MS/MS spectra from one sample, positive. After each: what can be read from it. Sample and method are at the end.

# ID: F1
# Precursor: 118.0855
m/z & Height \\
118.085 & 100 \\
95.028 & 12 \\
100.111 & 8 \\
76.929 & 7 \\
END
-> The ion is C5H12NO2+. A better scan would help confirm this. RT 7.4 min.

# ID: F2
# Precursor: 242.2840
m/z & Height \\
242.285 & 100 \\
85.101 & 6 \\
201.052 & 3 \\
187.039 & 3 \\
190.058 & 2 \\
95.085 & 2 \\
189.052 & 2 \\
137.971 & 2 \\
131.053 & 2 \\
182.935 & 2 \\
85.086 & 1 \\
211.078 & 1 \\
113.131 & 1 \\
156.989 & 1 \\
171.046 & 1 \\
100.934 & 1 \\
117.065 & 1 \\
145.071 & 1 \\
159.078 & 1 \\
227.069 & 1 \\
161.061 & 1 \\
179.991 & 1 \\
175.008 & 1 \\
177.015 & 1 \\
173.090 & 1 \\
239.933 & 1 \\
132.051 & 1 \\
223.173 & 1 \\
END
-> The ion is C16H36N+. RT 7.4 min.

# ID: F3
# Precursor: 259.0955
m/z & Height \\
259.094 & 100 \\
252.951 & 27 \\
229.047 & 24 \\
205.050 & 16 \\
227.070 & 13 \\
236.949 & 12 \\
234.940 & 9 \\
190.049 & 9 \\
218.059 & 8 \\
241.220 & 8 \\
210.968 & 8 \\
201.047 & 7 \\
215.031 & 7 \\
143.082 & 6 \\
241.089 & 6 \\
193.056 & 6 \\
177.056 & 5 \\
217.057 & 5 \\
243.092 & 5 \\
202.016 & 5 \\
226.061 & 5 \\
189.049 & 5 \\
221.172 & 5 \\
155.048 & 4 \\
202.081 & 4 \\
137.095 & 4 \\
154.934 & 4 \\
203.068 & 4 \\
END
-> The ion is C15H15O4+. A better scan would help confirm this. RT 7.5 min.

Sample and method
Organism or sample type: Citrus sinensis
Mass spectrometer: maXis 4G
Study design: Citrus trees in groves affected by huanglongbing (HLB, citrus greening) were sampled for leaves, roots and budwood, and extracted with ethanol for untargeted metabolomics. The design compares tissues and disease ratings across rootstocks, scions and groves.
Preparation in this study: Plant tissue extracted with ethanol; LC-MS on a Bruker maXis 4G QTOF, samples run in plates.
Genotype: rootstock: Sour Orange
Material: Budwood
Health: Sick
Hlb disease rating: 3
Strain: Parson Brown
Data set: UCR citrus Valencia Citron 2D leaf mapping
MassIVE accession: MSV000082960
